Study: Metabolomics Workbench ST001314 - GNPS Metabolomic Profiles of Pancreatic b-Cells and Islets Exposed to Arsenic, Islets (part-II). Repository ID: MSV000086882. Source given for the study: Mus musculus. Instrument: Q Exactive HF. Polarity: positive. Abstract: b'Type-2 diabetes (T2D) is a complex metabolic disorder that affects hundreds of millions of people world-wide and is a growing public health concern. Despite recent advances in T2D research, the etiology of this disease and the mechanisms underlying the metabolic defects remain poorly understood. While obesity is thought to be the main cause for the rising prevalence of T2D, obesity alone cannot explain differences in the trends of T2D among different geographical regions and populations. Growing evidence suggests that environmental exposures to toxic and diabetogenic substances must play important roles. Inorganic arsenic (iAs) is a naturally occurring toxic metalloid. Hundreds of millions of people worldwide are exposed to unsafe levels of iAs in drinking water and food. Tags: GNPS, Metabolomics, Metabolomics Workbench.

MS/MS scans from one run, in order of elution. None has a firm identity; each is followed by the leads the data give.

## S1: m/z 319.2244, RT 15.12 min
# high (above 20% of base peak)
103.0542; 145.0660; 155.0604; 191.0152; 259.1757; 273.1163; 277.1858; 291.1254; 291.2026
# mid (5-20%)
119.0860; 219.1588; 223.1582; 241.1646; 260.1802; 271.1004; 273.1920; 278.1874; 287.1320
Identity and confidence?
Unknown.

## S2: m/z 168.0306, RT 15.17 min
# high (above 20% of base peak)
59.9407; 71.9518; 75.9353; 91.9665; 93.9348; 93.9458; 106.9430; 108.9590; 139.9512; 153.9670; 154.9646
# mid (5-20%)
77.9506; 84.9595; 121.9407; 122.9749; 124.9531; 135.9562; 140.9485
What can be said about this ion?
Likely inorganic or metal-containing ion.

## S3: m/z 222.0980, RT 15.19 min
# high (above 20% of base peak)
57.0701 [C4H9+]; 116.0527 [C5H10NS+]; 172.1152 [C9H18NS+]; 222.0973 [C9H20NOS2+ precursor]
# mid (5-20%)
59.9903 [CH2NS+]; 163.0269; 191.0212; 204.0868 [C9H18NS2+]
# low (below 5%)
55.0543; 84.9592; 86.0963; 89.0416 [C4H9S+]; 128.1431 [C8H18N+]; 172.0806; 173.1170; 190.0318; 193.9856
Identity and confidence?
[M+H]+ of C9H19NOS2; best candidate, uncertain: hydroxy N,N-dibutylcarbamodithioate, CCCCN(CCCC)C(=S)SO.
Chance of each structure for C9H19NOS2 [M+H]+: 59% hydroxy N,N-dibutylcarbamodithioate, CCCCN(CCCC)C(=S)SO | 41% other

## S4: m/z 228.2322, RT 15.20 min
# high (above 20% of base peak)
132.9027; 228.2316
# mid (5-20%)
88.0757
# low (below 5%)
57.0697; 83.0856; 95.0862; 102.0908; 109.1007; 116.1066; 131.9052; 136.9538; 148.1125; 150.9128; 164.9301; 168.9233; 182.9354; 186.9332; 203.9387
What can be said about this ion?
Tentative composition C14H30NO+.

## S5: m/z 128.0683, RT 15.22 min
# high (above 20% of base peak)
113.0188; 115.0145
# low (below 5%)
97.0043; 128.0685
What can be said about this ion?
Ion formula C4H11NNaO2+; adduct and structure open. Another ion of the same compound would help confirm this. Some main peaks are unassigned, so the spectrum may be mixed.

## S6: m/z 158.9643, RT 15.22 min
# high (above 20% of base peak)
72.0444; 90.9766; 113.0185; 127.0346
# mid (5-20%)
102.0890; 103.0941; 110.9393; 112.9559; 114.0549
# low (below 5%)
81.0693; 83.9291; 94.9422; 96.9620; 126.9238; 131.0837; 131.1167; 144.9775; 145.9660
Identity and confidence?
Not annotated.

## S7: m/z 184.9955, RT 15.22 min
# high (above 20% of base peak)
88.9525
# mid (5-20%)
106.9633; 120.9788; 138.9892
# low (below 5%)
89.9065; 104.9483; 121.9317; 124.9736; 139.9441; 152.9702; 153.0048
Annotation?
Likely inorganic or metal-containing ion.

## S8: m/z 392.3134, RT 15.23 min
# high (above 20% of base peak)
392.3151 [C24H42NO3+ precursor]
# mid (5-20%)
149.0232 [C8H5O3+]; 150.0264; 324.1635
# low (below 5%)
57.0699 [C4H9+]; 60.0813 [C3H10N+]; 71.0853 [C5H11+]; 85.1011 [C6H13+]; 98.0712; 98.0841; 167.0341; 232.9319; 315.3883; 325.1592
Identity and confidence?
Tentative composition C24H42NO3+.

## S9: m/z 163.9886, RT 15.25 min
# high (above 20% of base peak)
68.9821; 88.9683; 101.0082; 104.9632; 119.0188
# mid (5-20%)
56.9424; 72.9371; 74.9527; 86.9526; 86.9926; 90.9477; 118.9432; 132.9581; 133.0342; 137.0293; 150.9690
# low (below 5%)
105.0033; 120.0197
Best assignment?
Likely inorganic or metal-containing ion.

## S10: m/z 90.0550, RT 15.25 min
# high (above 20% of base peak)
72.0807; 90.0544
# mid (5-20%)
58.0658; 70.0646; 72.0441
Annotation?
Ion formula C3H8NO2+; adduct and structure open.

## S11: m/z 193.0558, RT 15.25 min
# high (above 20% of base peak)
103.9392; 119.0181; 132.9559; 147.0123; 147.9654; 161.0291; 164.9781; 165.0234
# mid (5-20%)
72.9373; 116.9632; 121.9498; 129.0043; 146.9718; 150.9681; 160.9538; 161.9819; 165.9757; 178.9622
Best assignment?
Neutral losses: C2H4 to 165.0234, CH4O to 161.0291.

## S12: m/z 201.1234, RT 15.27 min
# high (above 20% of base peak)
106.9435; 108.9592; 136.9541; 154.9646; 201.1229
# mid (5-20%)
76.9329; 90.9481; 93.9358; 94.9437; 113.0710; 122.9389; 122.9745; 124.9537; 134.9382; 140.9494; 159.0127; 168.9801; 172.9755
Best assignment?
Likely inorganic or metal-containing ion.

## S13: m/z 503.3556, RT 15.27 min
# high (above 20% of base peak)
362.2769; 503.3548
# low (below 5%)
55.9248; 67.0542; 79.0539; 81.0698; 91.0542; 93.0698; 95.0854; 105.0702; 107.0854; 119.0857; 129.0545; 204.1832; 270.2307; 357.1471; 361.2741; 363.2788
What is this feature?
Unknown.

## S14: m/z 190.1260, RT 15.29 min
# high (above 20% of base peak)
190.1259 [C9H20NOS+ precursor]
# mid (5-20%)
78.0008 [CH4NOS+]; 134.0634 [C5H12NOS+]
# low (below 5%)
57.0699 [C4H9+]; 84.9595; 86.0962 [C5H12N+]; 102.9702; 119.0026; 126.9263; 134.0972; 143.9397; 143.9723; 144.9361; 148.0787 [C6H14NOS+]; 158.1548 [C9H20NO+]; 161.9817; 163.0287; 176.0228
Best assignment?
Tentative composition C9H20NOS+.

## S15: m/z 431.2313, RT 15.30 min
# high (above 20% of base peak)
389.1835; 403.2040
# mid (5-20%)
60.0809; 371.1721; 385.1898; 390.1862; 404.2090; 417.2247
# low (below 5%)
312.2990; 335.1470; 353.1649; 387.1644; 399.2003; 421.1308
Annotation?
Neutral losses: C3H6 to 389.1835, C2H6O to 385.1898.

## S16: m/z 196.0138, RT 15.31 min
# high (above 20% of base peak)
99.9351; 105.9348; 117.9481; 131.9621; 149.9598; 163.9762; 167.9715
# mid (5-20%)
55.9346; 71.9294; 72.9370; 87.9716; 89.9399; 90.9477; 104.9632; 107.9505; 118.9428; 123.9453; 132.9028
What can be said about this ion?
Likely inorganic or metal-containing ion.

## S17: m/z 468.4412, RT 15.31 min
# high (above 20% of base peak)
311.2941 [C20H39O2+]; 368.3520 [C23H46NO2+]; 468.4407 [C29H58NO3+ precursor]
# mid (5-20%)
62.0602 [C2H8NO+]; 85.0649 [C5H9O+]; 102.0913 [C5H12NO+]; 328.3210 [C20H42NO2+]; 369.3543
# low (below 5%)
52.0456; 52.0518; 57.0701 [C4H9+]; 81.0700 [C6H9+]; 83.0854; 84.0807 [C5H10N+]; 123.1170 [C9H15+]; 184.1696; 312.2957; 412.3829
Annotation?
[M+H]+ of C29H57NO3; probably CCCCCCCCCCCCCCCCCC(=O)OCCN1C(C)(C)CC(O)CC1(C)C or a near isomer. Class: Fatty Acyls.
Chance of each structure for C29H57NO3 [M+H]+: 71% CCCCCCCCCCCCCCCCCC(=O)OCCN1C(C)(C)CC(O)CC1(C)C | 29% other

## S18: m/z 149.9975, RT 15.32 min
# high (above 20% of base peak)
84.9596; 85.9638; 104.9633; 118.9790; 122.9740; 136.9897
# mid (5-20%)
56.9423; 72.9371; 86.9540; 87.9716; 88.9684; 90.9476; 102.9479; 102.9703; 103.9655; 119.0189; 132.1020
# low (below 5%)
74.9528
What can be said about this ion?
Likely inorganic or metal-containing ion.

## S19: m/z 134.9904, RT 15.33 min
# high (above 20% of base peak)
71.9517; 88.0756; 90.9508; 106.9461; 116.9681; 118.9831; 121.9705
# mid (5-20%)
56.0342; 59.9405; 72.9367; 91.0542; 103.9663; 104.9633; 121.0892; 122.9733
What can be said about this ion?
Likely inorganic or metal-containing ion.

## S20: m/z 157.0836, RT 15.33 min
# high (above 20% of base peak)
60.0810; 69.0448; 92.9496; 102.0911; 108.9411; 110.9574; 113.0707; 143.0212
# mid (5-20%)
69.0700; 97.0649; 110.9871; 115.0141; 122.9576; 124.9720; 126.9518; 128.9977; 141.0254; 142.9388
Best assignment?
Unknown.

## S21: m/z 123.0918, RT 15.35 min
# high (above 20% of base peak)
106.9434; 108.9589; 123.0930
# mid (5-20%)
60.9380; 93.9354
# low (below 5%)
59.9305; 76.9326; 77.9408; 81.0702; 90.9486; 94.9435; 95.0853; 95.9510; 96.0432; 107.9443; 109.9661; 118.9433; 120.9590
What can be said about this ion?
Tentative composition C7H11N2+. The call may need more than this one scan.

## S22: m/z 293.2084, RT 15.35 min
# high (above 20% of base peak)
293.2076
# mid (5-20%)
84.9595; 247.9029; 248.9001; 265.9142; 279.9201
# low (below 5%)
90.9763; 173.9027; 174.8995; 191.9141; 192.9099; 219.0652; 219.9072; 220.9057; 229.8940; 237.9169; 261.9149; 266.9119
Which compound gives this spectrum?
Likely inorganic or metal-containing ion.

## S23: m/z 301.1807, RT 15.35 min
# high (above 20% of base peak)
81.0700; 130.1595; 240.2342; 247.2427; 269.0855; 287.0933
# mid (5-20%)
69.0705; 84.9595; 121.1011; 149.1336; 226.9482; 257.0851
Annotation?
Ion formula C14H30NaO3S+; adduct and structure open. A better scan would help confirm this.

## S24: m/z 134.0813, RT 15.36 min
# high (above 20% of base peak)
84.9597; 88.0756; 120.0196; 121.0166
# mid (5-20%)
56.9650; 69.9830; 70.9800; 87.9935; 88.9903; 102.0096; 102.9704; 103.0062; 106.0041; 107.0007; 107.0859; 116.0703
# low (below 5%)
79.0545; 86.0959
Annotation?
Likely formula C5H11NO3 ([M+H]+, ion C5H12NO3+). Some main peaks are unassigned, so the spectrum may be mixed.

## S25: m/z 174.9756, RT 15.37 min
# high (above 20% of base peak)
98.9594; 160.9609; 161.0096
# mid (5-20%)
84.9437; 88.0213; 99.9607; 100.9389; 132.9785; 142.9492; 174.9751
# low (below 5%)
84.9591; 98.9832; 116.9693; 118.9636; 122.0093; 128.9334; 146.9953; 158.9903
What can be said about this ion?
Likely inorganic or metal-containing ion.
